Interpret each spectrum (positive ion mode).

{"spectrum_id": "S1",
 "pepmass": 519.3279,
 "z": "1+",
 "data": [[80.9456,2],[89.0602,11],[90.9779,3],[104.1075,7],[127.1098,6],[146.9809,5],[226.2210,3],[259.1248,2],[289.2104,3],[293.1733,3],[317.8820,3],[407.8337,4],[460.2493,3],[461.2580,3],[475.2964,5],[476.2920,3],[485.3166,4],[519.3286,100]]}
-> Fragments with one fitting formula: 104.1075 C5H14NO+, 89.0602 C4H9O2+. No formula scored well. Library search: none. tR 20.2 min.

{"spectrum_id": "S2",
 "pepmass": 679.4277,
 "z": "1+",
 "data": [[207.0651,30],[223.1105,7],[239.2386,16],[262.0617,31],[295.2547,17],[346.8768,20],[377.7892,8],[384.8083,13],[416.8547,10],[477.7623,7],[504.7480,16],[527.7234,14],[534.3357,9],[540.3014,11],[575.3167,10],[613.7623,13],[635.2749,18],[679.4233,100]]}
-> Tentative composition C32H64NaO13+. Another ion of the same compound would help confirm this. tR 19.5 min.

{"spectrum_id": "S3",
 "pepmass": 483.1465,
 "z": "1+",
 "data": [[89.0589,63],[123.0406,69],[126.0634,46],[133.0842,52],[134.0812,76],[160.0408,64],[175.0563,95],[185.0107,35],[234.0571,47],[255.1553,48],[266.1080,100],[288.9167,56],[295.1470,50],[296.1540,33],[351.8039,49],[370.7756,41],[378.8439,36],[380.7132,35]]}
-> Fragments with one fitting formula: 134.0812 C5H12NO3+, 89.0589 C4H9O2+. No formula scored well. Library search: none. tR 16.2 min.

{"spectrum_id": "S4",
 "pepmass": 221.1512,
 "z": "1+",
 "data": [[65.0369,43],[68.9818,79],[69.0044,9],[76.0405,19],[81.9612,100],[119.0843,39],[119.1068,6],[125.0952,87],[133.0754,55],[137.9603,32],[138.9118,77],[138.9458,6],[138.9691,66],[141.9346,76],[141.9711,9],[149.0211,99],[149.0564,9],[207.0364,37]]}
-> Fragments with one fitting formula: 119.1068 C6H15O2+. No formula scored well. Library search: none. tR 16.8 min.

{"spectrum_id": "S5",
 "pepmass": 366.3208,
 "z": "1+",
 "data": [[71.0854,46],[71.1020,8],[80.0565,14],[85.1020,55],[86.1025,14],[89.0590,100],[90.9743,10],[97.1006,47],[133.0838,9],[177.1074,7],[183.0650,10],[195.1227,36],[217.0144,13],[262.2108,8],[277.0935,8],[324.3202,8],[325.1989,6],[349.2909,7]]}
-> Ion C19H44NO5+, likely [M+NH4]+ of C19H40O5; structure open. Likely class: Organooxygen compounds. tR 20.1 min.
Possible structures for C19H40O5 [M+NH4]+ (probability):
  38% 2-[2-[2-(2-undecoxyethoxy)ethoxy]ethoxy]ethanol, CCCCCCCCCCCOCCOCCOCCOCCO
  4% 2-[2-[2-[2-(3-methyldecoxy)ethoxy]ethoxy]ethoxy]ethanol, CCCCCCCC(C)CCOCCOCCOCCOCCO
  58% something else
Annotated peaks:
  m/z 195.1227 C8H19O5+
  m/z 97.1006 C7H13+
  m/z 85.1020 C6H13+
  m/z 71.0854 C5H11+

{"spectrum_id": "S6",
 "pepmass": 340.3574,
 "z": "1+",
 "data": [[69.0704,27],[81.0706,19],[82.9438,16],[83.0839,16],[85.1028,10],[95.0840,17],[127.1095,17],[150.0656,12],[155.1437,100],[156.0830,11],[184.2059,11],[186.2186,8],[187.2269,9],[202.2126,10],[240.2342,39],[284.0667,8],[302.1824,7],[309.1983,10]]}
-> Tentative composition C22H46NO+. tR 18.3 min.
Possible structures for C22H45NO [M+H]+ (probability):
  13% Docosanamide, CCCCCCCCCCCCCCCCCCCCCC(N)=O
  87% something else
Annotated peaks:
  m/z 184.2059 C12H26N+
  m/z 155.1437 C10H19O+
  m/z 81.0706 C6H9+
  m/z 69.0704 C5H9+

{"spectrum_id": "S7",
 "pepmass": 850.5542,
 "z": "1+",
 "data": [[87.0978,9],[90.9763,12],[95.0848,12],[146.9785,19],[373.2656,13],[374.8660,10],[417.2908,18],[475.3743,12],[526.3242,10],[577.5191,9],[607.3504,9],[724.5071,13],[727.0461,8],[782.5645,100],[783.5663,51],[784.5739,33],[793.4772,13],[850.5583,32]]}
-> Fragments with one fitting formula: 95.0848 C7H11+. No formula scored well. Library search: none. tR 22.8 min.

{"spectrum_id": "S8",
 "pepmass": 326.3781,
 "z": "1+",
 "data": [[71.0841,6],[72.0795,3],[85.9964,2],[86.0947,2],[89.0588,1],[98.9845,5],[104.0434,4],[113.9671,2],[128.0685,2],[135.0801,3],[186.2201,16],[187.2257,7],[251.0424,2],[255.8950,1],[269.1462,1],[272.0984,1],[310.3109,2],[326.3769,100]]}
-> Tentative composition C22H48N+. tR 19.7 min.

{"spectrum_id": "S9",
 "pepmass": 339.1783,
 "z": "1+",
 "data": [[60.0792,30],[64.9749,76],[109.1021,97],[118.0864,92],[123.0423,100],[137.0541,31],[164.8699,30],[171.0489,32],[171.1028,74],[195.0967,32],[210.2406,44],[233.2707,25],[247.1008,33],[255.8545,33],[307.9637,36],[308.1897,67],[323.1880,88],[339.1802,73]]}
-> Fragments with one fitting formula: 118.0864 C5H12NO2+, 109.1021 C8H13+. No formula scored well. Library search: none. tR 16.9 min.

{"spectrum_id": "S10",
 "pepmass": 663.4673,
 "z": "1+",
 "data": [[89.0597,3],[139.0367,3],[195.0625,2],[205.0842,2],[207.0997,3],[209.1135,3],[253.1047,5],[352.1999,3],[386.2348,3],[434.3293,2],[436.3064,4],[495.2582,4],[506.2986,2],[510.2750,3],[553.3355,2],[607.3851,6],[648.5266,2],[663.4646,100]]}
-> Tentative composition C33H68NaO11+. Another ion of the same compound would help confirm this. tR 21.0 min.

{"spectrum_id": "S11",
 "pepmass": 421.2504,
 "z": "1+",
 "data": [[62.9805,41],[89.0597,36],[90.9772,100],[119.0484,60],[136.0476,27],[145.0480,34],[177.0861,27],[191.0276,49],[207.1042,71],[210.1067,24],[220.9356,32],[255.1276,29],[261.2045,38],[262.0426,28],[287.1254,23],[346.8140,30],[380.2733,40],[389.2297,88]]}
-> Fragments with one fitting formula: 89.0597 C4H9O2+. No formula scored well. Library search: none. tR 16.8 min.

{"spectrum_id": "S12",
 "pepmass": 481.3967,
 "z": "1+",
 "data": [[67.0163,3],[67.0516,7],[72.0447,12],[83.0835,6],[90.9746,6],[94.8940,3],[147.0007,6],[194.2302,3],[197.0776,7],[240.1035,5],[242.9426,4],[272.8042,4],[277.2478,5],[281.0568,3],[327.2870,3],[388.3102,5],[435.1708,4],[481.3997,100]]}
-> Fragments with one fitting formula: 72.0447 C3H6NO+. No formula scored well. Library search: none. tR 22.0 min.

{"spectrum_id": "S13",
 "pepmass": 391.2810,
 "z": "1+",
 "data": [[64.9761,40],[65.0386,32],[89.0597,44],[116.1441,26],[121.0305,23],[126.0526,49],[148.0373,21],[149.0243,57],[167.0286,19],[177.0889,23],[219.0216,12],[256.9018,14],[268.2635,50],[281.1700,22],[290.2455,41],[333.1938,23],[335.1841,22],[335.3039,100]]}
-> Fragments with one fitting formula: 116.1441 C7H18N+, 89.0597 C4H9O2+, 65.0386 C5H5+. No formula scored well. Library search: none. tR 19.5 min.

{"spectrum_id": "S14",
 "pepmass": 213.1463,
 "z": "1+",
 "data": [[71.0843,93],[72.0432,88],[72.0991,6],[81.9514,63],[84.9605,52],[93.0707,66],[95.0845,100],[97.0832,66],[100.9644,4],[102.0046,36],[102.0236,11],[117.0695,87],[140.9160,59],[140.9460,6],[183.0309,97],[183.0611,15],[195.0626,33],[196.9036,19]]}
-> No formula scored well. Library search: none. tR 19.5 min.

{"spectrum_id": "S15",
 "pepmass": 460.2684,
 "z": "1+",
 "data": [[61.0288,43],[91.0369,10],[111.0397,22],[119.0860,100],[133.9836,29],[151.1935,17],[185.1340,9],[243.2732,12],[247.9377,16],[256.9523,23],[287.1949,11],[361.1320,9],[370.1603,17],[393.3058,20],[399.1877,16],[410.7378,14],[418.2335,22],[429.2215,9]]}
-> Fragments with one fitting formula: 119.0860 C9H11+, 61.0288 C2H5O2+. No formula scored well. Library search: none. tR 18.0 min.

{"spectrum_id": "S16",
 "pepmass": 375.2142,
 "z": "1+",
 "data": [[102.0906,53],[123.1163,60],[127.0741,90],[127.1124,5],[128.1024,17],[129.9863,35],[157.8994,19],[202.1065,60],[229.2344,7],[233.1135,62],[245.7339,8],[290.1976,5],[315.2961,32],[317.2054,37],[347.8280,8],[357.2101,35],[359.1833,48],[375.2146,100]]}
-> Fragments with one fitting formula: 127.1124 C8H15O+, 123.1163 C9H15+. No formula scored well. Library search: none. tR 16.7 min.

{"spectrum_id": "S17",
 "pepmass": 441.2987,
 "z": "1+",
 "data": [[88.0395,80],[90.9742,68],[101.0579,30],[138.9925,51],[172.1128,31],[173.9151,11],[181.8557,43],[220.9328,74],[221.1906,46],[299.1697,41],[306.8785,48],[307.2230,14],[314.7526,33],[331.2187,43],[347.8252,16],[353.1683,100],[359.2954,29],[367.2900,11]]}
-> Fragments with one fitting formula: 172.1128 C12H14N+, 88.0395 C3H6NO2+. No formula scored well. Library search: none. tR 22.8 min.

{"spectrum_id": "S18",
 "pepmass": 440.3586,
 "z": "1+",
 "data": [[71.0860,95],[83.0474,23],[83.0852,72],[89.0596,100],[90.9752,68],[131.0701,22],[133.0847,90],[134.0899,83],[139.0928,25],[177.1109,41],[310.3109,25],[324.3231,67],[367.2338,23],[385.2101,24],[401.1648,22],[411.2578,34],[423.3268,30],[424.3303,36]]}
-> Tentative composition C22H50NO7+. tR 19.5 min.

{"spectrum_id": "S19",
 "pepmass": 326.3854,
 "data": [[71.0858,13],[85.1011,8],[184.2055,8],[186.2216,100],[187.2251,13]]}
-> Fragments with one fitting formula: 85.1011 C6H13+, 71.0858 C5H11+. No formula scored well. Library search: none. tR 19.0 min.

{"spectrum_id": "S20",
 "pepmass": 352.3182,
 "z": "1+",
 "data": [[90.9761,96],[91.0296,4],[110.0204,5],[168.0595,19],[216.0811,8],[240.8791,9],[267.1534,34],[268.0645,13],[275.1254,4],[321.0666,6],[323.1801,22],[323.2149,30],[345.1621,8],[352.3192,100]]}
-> Tentative composition C20H43NNaO2+. Another ion of the same compound would help confirm this. Some main peaks are unassigned, so the spectrum may be mixed. tR 18.8 min.

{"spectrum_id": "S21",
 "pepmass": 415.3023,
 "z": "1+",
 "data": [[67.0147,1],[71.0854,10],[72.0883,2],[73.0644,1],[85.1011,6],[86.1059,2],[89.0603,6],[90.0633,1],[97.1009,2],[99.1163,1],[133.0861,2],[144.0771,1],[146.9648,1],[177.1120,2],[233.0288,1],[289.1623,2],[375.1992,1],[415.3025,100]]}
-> Ion C21H44NaO6+, likely [M+Na]+ of C21H44O6; structure open. tR 20.3 min.
Possible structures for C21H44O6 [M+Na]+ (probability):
  46% 2-[2-[2-[2-(2-undecoxyethoxy)ethoxy]ethoxy]ethoxy]ethanol, CCCCCCCCCCCOCCOCCOCCOCCOCCO
  54% something else
Annotated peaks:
  m/z 415.3025 precursor
  m/z 289.1623 C12H26NaO6+
  m/z 99.1163 C7H15+
  m/z 97.1009 C7H13+
  m/z 85.1011 C6H13+
  m/z 73.0644 C4H9O+
  m/z 71.0854 C5H11+
  m/z 67.0147 C2H4NaO+

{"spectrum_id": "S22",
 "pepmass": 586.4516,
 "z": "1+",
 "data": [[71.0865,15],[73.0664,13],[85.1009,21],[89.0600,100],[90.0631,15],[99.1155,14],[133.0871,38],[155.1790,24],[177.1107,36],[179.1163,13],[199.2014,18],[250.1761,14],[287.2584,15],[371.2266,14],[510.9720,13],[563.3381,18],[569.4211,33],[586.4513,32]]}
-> Ion C29H64NO10+, likely [M+NH4]+ of C29H60O10; structure open. tR 20.5 min.

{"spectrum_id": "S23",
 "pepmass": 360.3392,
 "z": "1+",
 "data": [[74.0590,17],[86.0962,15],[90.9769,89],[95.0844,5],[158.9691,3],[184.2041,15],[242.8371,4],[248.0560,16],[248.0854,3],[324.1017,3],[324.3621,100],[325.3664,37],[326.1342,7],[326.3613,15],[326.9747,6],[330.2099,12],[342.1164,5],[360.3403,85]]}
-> Mass differences fit HCl to 324.3621. Fragments with one fitting formula: 86.0962 C5H12N+. No formula scored well. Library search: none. tR 18.7 min.

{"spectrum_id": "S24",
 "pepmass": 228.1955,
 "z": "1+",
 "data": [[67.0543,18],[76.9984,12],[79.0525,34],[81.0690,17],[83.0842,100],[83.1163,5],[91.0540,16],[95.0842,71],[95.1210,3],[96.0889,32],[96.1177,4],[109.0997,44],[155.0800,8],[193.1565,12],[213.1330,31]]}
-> Tentative composition C13H26NO2+. tR 21.6 min.

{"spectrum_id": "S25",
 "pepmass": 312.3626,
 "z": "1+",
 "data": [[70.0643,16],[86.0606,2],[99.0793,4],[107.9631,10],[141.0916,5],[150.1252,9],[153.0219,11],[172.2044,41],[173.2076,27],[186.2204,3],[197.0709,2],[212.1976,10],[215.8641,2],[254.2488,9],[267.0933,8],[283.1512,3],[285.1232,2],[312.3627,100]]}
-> Fragments with one fitting formula: 70.0643 C4H8N+. No formula scored well. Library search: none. tR 18.7 min.

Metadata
Sample origin: Homo sapiens
Acquired on: 6540 Q-TOF LC/MS
Study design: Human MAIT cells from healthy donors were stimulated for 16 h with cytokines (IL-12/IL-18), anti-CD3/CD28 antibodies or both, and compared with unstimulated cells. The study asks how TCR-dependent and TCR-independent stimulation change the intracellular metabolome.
Run details: treatment: anti-CD3/CD28 antibodies; time: 16 h; material: MAIT cells (CD161+ TCR Va7.2+), intracellular extract
Dataset: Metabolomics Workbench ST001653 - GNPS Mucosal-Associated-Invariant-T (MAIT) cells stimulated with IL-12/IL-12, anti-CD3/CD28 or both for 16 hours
